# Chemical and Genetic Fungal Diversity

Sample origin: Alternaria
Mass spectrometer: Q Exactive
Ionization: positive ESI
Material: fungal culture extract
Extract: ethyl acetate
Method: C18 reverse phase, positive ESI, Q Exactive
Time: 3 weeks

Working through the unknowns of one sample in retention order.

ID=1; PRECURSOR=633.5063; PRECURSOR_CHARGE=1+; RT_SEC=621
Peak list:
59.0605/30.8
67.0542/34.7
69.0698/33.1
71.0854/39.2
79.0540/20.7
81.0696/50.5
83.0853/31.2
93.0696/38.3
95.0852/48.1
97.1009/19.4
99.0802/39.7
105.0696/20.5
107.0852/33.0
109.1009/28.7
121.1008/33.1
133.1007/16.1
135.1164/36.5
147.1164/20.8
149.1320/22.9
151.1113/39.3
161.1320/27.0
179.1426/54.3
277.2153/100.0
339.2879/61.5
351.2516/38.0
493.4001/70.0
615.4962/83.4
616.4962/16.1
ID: Ion formula probably C39H69O6+.
Peaks: 67.0542: C5H7+; 69.0698: C5H9+; 71.0854: C5H11+; 79.0540: C6H7+; 81.0696: C6H9+; 83.0853: C6H11+; 93.0696: C7H9+; 95.0852: C7H11+; 97.1009: C7H13+; 99.0802: C6H11O+; 105.0696: C8H9+; 107.0852: C8H11+; 109.1009: C8H13+; 133.1007: C10H13+; 135.1164: C10H15+; 147.1164: C11H15+; 149.1320: C11H17+; 151.1113: C10H15O+; 161.1320: C12H17+; 179.1426: C12H19O+; 277.2153: C18H29O2+; 339.2879: C21H39O3+; 351.2516: C21H35O4+; 615.4962: C39H67O5+ (loss of H2O)

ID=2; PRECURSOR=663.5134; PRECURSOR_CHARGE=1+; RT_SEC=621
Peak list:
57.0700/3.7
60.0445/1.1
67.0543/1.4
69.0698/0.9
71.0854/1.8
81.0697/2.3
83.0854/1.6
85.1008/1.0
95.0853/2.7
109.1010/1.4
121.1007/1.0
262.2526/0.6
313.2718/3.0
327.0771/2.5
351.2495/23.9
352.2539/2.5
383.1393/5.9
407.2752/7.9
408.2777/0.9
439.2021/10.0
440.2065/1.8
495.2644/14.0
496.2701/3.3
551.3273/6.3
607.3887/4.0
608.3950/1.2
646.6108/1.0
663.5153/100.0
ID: Ion formula probably C38H72NaO7+. Another ion of the same compound would help confirm this.

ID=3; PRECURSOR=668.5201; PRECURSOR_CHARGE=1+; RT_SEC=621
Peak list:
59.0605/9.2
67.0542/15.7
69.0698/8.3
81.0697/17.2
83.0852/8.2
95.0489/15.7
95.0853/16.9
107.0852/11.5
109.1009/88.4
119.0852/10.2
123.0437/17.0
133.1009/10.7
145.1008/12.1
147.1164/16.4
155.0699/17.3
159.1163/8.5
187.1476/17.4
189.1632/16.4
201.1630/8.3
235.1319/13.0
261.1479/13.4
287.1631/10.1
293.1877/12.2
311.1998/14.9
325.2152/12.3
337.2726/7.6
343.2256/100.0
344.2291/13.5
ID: Ion formula probably C42H70NO5+. Confidence 0.59.
Peaks: 67.0542: C5H7+; 69.0698: C5H9+; 81.0697: C6H9+; 83.0852: C6H11+; 95.0489: C6H7O+; 95.0853: C7H11+; 107.0852: C8H11+; 109.1009: C8H13+; 119.0852: C9H11+; 123.0437: C7H7O2+; 133.1009: C10H13+; 145.1008: C11H13+; 147.1164: C11H15+; 155.0699: C8H11O3+; 159.1163: C12H15+; 187.1476: C14H19+; 189.1632: C14H21+; 201.1630: C15H21+; 235.1319: C14H19O3+; 261.1479: C16H21O3+; 287.1631: C18H23O3+; 311.1998: C21H27O2+; 325.2152: C22H29O2+; 337.2726: C21H37O3+; 343.2256: C22H31O3+
